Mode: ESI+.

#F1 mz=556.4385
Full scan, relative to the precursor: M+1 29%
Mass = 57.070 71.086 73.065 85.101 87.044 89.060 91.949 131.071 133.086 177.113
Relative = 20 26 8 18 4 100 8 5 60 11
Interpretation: [M+NH4]+ of C28H58O9; probably Octaethylene glycol monododecyl ether, CCCCCCCCCCCCOCCOCCOCCOCCOCCOCCOCCOCCO or a near isomer. Likely class: Organooxygen compounds. Estimated probability 0.74. Observed at 187 s. Collision energy 27.5.
Possible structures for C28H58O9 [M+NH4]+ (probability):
  Octaethylene glycol monododecyl ether, CCCCCCCCCCCCOCCOCCOCCOCCOCCOCCOCCOCCO 74%
  other 26%
Annotated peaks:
  177.113 = C8H17O4+
  133.086 = C6H13O3+
  131.071 = C6H11O3+
  89.060 = C4H9O2+
  87.044 = C4H7O2+
  85.101 = C6H13+
  73.065 = C4H9O+
  71.086 = C5H11+
  57.070 = C4H9+

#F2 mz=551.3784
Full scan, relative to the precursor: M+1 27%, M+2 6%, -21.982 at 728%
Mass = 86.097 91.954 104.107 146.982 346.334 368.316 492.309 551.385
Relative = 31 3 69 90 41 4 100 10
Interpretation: Mass differences fit C3H9N to 492.309. Observed at 189 s. Collision energy 27.5.

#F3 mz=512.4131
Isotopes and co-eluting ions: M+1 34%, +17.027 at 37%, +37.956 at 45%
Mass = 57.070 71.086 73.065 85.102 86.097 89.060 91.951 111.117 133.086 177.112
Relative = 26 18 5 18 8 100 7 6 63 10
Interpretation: Tentatively Dodecylheptaglycol, CCCCCCCCCCCCOCCOCCOCCOCCOCCOCCOCCO or a related isomer (C26H54O8, [M+NH4]+). Estimated probability 0.52. Observed at 190 s. Collision energy 27.5.
Possible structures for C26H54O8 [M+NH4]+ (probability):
  Dodecylheptaglycol, CCCCCCCCCCCCOCCOCCOCCOCCOCCOCCOCCO 43%
  other 57%
Annotated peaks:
  177.112 = C8H17O4+
  133.086 = C6H13O3+
  111.117 = C8H15+
  89.060 = C4H9O2+
  85.102 = C6H13+
  73.065 = C4H9O+
  71.086 = C5H11+
  57.070 = C4H9+

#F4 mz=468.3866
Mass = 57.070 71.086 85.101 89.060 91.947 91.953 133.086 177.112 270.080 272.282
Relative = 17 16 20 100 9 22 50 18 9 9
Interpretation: Tentatively Hexaethylene glycol monododecyl ether, CCCCCCCCCCCCOCCOCCOCCOCCOCCOCCO or a related isomer (C24H50O7, [M+NH4]+). Estimated probability 0.53. Observed at 193 s. Collision energy 27.5.
Possible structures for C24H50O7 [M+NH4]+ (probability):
  Hexaethylene glycol monododecyl ether, CCCCCCCCCCCCOCCOCCOCCOCCOCCOCCO 53%
  other 47%
Annotated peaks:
  85.101 = C6H13+
  71.086 = C5H11+
  57.070 = C4H9+

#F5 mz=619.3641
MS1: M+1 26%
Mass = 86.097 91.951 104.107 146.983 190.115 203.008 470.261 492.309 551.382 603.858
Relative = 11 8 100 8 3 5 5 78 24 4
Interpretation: Unassigned. Observed at 195 s. Collision energy 27.5.

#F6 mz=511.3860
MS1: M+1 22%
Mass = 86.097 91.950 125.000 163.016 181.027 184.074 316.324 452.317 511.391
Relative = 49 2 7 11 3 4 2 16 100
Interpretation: Tentative composition C25H56N2O6P+. This scan alone may not settle the call. Estimated probability 0.73. Observed at 195 s. Collision energy 27.5.
Annotated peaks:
  511.391 = C25H56N2O6P+ (precursor)
  452.317 = C22H47NO6P+
  316.324 = C19H42NO2+
  184.074 = C5H15NO4P+
  181.027 = C5H10O5P+
  163.016 = C5H8O4P+
  125.000 = C2H6O4P+
  86.097 = C5H12N+

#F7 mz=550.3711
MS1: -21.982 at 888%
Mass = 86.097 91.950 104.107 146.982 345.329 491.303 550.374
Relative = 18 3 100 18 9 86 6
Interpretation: No confident match or formula. Observed at 195 s. Collision energy 27.5.

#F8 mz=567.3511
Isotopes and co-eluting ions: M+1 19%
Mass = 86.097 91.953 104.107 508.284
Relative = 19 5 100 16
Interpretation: Not annotated. Observed at 195 s. Collision energy 27.5.

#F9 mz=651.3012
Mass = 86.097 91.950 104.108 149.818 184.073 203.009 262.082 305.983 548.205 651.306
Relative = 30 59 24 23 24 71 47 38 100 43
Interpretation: No confident match or formula. Observed at 195 s. Collision energy 27.5.

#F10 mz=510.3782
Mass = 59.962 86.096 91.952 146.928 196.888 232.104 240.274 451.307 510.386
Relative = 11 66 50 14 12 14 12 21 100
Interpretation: Mass differences fit C3H9N to 451.307. Observed at 195 s. Collision energy 27.5.

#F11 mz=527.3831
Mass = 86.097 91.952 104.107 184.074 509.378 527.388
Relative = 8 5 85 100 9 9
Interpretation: No annotation. Observed at 199 s. Collision energy 27.5.

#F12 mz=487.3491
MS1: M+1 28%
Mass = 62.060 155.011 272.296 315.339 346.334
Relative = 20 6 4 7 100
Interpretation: Mass differences fit C2H8NO4P to 346.334. Observed at 199 s. Collision energy 27.5.

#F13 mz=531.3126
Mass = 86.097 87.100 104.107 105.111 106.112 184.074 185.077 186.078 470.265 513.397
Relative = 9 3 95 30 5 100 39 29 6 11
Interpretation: No annotation. The spectrum may be mixed. Observed at 199 s. Collision energy 27.5.

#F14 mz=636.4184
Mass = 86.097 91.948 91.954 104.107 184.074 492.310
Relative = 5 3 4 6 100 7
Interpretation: C32H63NO9P+; most likely C32H62NO9P as [M+H]+. No structure assigned. Likely class: Glycerophospholipids. This scan alone may not settle the call. Estimated probability 0.73. Observed at 199 s. Collision energy 27.5.
Annotated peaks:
  492.310 = C24H47NO7P+
  184.074 = C5H15NO4P+
  104.107 = C5H14NO+
  86.097 = C5H12N+

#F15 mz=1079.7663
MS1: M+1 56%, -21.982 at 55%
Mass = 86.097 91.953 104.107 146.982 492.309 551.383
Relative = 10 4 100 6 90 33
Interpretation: No confident match or formula. Observed at 200 s. Collision energy 27.5.

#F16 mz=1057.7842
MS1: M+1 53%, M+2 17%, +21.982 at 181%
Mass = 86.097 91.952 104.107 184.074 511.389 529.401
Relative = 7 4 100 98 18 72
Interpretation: No confident match or formula. Observed at 201 s. Collision energy 27.5.

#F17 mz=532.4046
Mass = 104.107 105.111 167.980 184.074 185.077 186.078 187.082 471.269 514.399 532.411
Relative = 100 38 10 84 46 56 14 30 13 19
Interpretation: Mass differences fit H2O to 514.399. Observed at 201 s. Collision energy 27.5.

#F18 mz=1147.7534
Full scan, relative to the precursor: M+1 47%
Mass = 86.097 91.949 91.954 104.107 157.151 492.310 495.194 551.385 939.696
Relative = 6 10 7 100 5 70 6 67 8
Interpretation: No confident match or formula. Observed at 201 s. Collision energy 27.5.

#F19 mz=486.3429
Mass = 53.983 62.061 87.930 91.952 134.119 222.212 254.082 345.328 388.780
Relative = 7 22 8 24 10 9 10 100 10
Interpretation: Mass differences fit C2H8NO4P to 345.328. Observed at 201 s. Collision energy 27.5.

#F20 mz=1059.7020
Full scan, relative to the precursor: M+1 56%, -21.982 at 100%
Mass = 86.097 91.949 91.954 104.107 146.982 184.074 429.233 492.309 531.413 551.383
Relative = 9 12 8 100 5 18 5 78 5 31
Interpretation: Not annotated. Observed at 202 s. Collision energy 27.5.

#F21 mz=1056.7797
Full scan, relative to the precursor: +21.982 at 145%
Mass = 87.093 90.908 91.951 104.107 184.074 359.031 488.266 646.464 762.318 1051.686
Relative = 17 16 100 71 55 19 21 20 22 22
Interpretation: No confident match or formula. Observed at 202 s. Collision energy 27.5.

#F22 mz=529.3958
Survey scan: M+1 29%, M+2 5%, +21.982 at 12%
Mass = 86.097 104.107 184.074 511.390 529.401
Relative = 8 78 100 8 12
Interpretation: Candidate ion formulas, none certain: C25H58N2O7P+ (100% of fragment height). Observed at 207 s. Collision energy 27.5.

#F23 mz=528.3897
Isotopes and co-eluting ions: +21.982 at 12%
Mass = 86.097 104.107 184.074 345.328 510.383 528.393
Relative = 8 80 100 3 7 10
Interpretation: Unassigned. Observed at 207 s. Collision energy 27.5.

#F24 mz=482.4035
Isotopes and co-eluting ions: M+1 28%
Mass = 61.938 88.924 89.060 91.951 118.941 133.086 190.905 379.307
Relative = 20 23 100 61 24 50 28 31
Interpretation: Tentative composition C25H56NO7+. This scan alone may not settle the call. Estimated probability 0.74. Observed at 225 s. Collision energy 27.5.
Possible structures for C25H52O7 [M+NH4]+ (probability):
  CCCCCCCCCCCCCOCCOCCOCCOCCOCCOCCO 22%
  other 78%
Annotated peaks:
  379.307 = C20H43O6+

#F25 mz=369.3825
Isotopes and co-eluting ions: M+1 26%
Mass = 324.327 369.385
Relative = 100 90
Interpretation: [M+H]+ of C23H48N2O; probably Stearamidopropyl dimethylamine, CCCCCCCCCCCCCCCCCC(=O)NCCCN(C)C or a near isomer. Estimated probability 0.74. Observed at 228 s. Collision energy 27.5.
Possible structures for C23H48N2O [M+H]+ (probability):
  Stearamidopropyl dimethylamine, CCCCCCCCCCCCCCCCCC(=O)NCCCN(C)C 74%
  other 26%
Annotated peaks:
  369.385 = C23H49N2O+ (precursor)
  324.327 = C21H42NO+

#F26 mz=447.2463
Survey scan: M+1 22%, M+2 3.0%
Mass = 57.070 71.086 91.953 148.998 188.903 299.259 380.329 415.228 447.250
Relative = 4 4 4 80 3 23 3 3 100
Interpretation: Tentative composition C20H41NaO7P+. Estimated probability 0.69. Observed at 228 s. Collision energy 27.5.
Possible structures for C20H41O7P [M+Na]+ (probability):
  CCC(C)CCCCCCCCCCC(=O)OCC(O)COP(=O)(OC)OC 10%
  COP(=O)(OC)OCC(O)COC(=O)CCCCCCCCCCCC(C)C 5%
  other 85%
Annotated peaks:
  447.250 = C20H41NaO7P+ (precursor)
  299.259 = C18H35O3+
  148.998 = C2H7NaO4P+
  71.086 = C5H11+
  57.070 = C4H9+

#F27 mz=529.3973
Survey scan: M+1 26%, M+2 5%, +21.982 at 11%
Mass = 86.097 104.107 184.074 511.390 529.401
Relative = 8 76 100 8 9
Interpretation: Candidate ion formulas, none certain: C25H58N2O7P+ (89% of fragment height); C32H53N2O4+ (81% of fragment height). Observed at 230 s. Collision energy 27.5.

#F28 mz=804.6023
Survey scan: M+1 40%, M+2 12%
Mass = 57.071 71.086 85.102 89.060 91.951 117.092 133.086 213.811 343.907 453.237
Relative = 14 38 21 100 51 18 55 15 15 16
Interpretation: C40H86NO14+; most likely C40H82O14 as [M+NH4]+. No structure assigned. Estimated probability 0.89. Observed at 233 s. Collision energy 27.5.
Possible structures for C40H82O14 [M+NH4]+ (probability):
  CCCCCCCCCCCCCCOCCOCCOCCOCCOCCOCCOCCOCCOCCOCCOCCOCCOCCO 51%
  other 49%
Annotated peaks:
  133.086 = C6H13O3+
  117.092 = C6H13O2+
  89.060 = C4H9O2+
  85.102 = C6H13+
  71.086 = C5H11+
  57.071 = C4H9+

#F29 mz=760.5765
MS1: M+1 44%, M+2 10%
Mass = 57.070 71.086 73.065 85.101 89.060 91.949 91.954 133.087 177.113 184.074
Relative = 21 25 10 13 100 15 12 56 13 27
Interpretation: Tentatively CCCCCCCCCCCCCCOCCOCCOCCOCCOCCOCCOCCOCCOCCOCCOCCOCCO or a related isomer (C38H78O13, [M+NH4]+). Estimated probability 0.60. Observed at 234 s. Collision energy 27.5.
Possible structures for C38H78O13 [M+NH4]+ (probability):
  CCCCCCCCCCCCCCOCCOCCOCCOCCOCCOCCOCCOCCOCCOCCOCCOCCO 60%
  other 40%
Annotated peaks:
  177.113 = C8H17O4+
  133.087 = C6H13O3+
  89.060 = C4H9O2+
  85.101 = C6H13+
  73.065 = C4H9O+
  71.086 = C5H11+
  57.070 = C4H9+

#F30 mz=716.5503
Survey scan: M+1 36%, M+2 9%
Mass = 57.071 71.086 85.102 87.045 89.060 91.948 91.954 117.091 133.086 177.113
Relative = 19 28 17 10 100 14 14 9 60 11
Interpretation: Tentatively CCCCCCCCCCCCCCOCCOCCOCCOCCOCCOCCOCCOCCOCCOCCOCCO or a related isomer (C36H74O12, [M+NH4]+). Estimated probability 0.56. Observed at 236 s. Collision energy 27.5.
Possible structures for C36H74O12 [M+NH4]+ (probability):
  CCCCCCCCCCCCCCOCCOCCOCCOCCOCCOCCOCCOCCOCCOCCOCCO 56%
  other 44%
Annotated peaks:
  177.113 = C8H17O4+
  133.086 = C6H13O3+
  117.091 = C6H13O2+
  89.060 = C4H9O2+
  87.045 = C4H7O2+
  85.102 = C6H13+
  71.086 = C5H11+
  57.071 = C4H9+

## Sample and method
Instrument: Thermo Q Exactive Orbitrap
Run type: blank
Study: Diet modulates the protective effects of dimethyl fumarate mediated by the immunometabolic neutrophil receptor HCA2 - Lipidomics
